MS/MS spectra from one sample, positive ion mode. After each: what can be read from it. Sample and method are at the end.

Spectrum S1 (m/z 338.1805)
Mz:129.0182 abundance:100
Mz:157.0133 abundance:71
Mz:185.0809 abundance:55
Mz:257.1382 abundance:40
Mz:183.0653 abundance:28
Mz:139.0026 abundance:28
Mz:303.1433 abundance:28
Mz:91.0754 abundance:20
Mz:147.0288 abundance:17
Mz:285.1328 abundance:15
By mass alone: 129.0182 C5H5O4+, 91.0754 C4H11O2+. RT 359 s.

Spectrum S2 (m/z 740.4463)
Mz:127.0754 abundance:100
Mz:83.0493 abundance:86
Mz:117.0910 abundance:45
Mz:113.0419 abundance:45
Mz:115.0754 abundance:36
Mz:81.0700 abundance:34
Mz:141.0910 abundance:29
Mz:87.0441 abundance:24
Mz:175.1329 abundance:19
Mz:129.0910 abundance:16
By mass alone: 127.0754 C7H11O2+, 117.0910 C6H13O2+, 83.0493 C5H7O+. RT 361 s.

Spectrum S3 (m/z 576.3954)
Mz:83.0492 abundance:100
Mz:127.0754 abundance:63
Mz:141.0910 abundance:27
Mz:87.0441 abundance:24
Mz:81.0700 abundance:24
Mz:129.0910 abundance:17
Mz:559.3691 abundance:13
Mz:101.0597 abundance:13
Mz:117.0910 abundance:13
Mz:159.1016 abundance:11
By mass alone: 141.0910 C8H13O2+, 127.0754 C7H11O2+, 83.0492 C5H7O+. RT 362 s.

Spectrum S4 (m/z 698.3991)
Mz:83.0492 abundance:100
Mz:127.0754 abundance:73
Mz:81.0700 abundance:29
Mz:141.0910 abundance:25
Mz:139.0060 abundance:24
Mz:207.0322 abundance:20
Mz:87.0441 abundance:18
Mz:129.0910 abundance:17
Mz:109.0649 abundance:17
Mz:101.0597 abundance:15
By mass alone: 127.0754 C7H11O2+, 83.0492 C5H7O+, 81.0700 C6H9+. RT 362 s.

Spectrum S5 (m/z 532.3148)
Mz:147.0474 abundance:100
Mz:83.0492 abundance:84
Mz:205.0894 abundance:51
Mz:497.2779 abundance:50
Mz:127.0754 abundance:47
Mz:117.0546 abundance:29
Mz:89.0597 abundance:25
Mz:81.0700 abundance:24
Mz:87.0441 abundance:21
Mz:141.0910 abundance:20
By mass alone: 127.0754 C7H11O2+, 117.0546 C5H9O3+, 83.0492 C5H7O+. RT 365 s.

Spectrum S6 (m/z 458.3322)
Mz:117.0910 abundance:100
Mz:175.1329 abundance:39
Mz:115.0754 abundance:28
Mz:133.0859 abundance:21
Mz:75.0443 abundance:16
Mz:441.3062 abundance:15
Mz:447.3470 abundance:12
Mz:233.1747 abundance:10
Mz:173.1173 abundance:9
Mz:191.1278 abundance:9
By mass alone: 133.0859 C6H13O3+, 117.0910 C6H13O2+, 115.0754 C6H11O2+. RT 365 s.

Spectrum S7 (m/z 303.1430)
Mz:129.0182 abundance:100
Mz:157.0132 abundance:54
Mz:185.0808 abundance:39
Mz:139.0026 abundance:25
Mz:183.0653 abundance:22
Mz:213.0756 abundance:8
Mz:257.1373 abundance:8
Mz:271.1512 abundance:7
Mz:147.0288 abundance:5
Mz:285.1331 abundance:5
By mass alone: 157.0132 C6H5O5+. RT 366 s.

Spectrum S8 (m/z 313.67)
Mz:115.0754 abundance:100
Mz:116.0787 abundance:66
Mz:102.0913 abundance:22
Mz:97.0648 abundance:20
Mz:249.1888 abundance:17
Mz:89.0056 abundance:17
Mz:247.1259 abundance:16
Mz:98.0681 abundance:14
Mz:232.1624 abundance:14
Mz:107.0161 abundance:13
By mass alone: 102.0913 C5H12NO+, 97.0648 C6H9O+. RT 367 s.

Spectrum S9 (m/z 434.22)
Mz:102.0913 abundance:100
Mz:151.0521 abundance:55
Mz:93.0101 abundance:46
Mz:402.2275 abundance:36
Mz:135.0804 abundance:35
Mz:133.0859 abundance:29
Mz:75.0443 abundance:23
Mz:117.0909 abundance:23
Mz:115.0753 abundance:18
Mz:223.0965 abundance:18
By mass alone: 135.0804 C9H11O+, 133.0859 C6H13O3+, 102.0913 C5H12NO+. RT 367 s.

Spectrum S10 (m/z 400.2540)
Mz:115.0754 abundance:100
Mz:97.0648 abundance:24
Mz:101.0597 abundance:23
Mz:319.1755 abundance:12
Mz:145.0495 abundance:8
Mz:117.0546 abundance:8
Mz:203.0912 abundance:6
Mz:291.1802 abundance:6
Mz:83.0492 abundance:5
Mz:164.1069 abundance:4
By mass alone: 115.0754 C6H11O2+, 101.0597 C5H9O2+, 97.0648 C6H9O+. RT 371 s.

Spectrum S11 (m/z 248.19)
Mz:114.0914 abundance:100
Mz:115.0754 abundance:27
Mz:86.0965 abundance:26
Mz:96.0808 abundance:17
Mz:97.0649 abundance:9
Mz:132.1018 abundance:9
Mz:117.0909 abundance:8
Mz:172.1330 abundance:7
By mass alone: 86.0965 C5H12N+. RT 372 s.

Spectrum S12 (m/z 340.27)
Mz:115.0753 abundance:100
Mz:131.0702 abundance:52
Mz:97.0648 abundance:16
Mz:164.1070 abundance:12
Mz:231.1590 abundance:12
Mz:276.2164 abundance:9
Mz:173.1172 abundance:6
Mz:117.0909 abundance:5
By mass alone: 131.0702 C6H11O3+, 115.0753 C6H11O2+, 97.0648 C6H9O+. RT 373 s.

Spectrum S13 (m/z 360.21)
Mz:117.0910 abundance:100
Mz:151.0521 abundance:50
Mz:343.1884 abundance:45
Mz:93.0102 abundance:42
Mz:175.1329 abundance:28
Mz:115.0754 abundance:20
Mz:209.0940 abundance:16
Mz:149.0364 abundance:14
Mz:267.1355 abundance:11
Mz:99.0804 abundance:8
By mass alone: 117.0910 C6H13O2+, 115.0754 C6H11O2+, 99.0804 C6H11O+. RT 390 s.

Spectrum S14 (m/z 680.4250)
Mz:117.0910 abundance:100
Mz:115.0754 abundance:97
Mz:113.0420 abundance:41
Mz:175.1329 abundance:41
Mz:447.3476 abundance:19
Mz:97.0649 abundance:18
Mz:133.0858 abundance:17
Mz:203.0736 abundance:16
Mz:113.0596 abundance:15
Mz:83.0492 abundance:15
By mass alone: 117.0910 C6H13O2+, 115.0754 C6H11O2+, 97.0649 C6H9O+. RT 400 s.

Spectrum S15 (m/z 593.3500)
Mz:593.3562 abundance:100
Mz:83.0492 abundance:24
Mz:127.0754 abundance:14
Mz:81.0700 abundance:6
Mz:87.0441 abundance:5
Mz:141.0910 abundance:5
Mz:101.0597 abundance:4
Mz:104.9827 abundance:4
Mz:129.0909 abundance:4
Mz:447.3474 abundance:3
By mass alone: 127.0754 C7H11O2+, 83.0492 C5H7O+, 81.0700 C6H9+. RT 400 s.

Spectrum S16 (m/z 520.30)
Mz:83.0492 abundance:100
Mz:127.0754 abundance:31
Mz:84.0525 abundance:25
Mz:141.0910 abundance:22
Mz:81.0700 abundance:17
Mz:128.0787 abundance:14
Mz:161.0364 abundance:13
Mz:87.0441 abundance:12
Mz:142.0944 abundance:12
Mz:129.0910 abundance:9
By mass alone: 141.0910 C8H13O2+, 127.0754 C7H11O2+, 83.0492 C5H7O+. RT 407 s.

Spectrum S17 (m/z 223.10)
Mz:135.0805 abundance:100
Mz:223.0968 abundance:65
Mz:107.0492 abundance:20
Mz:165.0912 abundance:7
Not annotated. RT 420 s.

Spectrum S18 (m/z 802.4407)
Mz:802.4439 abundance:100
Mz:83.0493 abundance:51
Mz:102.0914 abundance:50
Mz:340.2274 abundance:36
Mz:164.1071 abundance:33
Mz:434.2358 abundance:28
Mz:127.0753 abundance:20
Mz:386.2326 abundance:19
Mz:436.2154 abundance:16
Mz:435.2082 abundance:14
By mass alone: 164.1071 C10H14NO+, 102.0914 C5H12NO+, 83.0493 C5H7O+. RT 428 s.

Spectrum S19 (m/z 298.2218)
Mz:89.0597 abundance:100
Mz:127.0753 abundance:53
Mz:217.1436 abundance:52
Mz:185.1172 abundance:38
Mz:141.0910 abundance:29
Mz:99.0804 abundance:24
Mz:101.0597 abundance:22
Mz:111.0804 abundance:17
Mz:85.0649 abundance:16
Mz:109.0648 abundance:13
By mass alone: 111.0804 C7H11O+, 99.0804 C6H11O+, 89.0597 C4H9O2+. RT 430 s.

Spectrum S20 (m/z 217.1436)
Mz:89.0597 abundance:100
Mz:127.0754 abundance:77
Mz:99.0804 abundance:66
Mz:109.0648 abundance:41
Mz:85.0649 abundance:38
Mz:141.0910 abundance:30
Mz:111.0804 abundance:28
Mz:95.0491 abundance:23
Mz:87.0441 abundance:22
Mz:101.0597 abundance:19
By mass alone: 127.0754 C7H11O2+, 99.0804 C6H11O+, 89.0597 C4H9O2+. RT 430 s.

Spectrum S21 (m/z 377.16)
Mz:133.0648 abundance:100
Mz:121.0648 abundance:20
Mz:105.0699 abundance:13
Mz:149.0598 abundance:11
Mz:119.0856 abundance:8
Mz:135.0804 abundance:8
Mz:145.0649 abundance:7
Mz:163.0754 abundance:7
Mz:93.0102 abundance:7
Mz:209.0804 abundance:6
By mass alone: 121.0648 C8H9O+, 119.0856 C9H11+, 105.0699 C8H9+. RT 433 s.

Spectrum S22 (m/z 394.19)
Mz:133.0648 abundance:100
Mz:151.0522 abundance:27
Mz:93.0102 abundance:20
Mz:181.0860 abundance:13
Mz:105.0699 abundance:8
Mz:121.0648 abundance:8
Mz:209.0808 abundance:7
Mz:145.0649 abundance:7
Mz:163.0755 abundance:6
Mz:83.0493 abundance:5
By mass alone: 121.0648 C8H9O+, 105.0699 C8H9+. RT 434 s.

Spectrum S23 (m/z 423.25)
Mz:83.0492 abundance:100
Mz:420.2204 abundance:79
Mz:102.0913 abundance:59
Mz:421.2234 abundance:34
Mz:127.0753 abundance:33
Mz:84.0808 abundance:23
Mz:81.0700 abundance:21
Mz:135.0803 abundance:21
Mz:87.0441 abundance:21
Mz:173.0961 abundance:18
By mass alone: 127.0753 C7H11O2+, 102.0913 C5H12NO+, 83.0492 C5H7O+. RT 446 s.

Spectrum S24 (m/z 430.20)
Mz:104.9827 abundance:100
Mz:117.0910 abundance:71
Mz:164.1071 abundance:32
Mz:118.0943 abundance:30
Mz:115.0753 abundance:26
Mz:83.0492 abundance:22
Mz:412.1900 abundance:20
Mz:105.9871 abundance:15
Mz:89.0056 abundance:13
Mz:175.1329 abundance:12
By mass alone: 164.1071 C10H14NO+, 117.0910 C6H13O2+, 115.0753 C6H11O2+. RT 448 s.

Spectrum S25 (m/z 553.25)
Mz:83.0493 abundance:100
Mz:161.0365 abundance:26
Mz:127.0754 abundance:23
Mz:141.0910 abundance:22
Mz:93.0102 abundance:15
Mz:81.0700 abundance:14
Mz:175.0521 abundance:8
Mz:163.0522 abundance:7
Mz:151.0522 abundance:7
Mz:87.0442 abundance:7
By mass alone: 141.0910 C8H13O2+, 127.0754 C7H11O2+, 83.0493 C5H7O+. RT 448 s.

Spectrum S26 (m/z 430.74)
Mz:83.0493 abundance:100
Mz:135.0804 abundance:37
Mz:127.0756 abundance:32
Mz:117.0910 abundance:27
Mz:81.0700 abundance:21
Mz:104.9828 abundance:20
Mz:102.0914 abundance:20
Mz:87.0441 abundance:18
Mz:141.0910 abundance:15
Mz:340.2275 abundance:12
By mass alone: 135.0804 C9H11O+, 127.0756 C7H11O2+, 83.0493 C5H7O+. RT 448 s.

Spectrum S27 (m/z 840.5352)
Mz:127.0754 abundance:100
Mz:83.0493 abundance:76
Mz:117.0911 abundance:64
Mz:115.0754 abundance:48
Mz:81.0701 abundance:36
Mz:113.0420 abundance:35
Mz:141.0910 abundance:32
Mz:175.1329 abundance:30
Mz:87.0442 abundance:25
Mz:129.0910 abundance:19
By mass alone: 127.0754 C7H11O2+, 117.0911 C6H13O2+, 83.0493 C5H7O+. RT 450 s.

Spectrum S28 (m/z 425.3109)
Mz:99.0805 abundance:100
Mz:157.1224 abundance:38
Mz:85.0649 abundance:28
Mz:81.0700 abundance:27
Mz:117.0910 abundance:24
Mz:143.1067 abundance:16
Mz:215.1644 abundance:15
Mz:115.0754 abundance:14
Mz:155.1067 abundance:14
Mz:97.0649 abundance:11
By mass alone: 157.1224 C9H17O2+, 99.0805 C6H11O+, 85.0649 C5H9O+. RT 452 s.

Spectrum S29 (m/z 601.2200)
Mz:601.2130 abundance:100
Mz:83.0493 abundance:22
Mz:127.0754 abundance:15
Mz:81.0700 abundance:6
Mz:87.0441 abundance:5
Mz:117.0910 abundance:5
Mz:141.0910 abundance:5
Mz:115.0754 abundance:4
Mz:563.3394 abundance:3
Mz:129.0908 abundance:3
By mass alone: 127.0754 C7H11O2+, 83.0493 C5H7O+, 81.0700 C6H9+. RT 458 s.

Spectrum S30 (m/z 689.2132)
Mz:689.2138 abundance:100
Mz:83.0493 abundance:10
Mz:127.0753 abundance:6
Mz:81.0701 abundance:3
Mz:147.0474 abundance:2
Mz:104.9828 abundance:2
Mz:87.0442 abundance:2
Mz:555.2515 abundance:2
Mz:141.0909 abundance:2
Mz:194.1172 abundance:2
By mass alone: 127.0753 C7H11O2+, 83.0493 C5H7O+, 81.0701 C6H9+. RT 460 s.

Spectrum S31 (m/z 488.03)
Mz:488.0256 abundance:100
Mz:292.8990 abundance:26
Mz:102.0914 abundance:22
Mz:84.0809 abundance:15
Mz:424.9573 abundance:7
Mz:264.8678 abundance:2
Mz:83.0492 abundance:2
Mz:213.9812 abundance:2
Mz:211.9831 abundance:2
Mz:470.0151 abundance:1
By mass alone: 102.0914 C5H12NO+, 84.0809 C5H10N+, 83.0492 C5H7O+. RT 468 s.

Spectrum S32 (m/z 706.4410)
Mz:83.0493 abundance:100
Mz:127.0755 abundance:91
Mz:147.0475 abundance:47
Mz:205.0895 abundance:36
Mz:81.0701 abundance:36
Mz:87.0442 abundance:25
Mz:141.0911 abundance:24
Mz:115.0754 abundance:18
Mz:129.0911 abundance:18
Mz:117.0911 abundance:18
By mass alone: 127.0755 C7H11O2+, 83.0493 C5H7O+, 81.0701 C6H9+. RT 470 s.

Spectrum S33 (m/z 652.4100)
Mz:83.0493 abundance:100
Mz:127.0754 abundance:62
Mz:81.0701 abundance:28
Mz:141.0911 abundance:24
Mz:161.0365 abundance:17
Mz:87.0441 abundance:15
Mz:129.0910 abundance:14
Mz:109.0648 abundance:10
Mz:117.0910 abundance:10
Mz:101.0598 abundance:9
By mass alone: 127.0754 C7H11O2+, 83.0493 C5H7O+, 81.0701 C6H9+. RT 481 s.

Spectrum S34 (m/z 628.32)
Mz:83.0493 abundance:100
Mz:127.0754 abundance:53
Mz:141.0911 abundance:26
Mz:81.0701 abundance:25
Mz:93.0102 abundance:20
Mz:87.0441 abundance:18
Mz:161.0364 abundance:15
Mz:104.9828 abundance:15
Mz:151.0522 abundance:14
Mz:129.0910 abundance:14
By mass alone: 141.0911 C8H13O2+, 127.0754 C7H11O2+, 83.0493 C5H7O+. RT 491 s.

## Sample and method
Source given for the study: environmental samples
Instrument: Q Exactive
Preparation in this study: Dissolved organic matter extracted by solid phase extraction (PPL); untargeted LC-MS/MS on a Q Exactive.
Run details: setting: coral reef incubation experiment; extract: solid phase extraction PPL; material: coral reef dissolved organic matter (PPL extract)
Project: Coral reef DOM - REACTOME Hawaii 2017
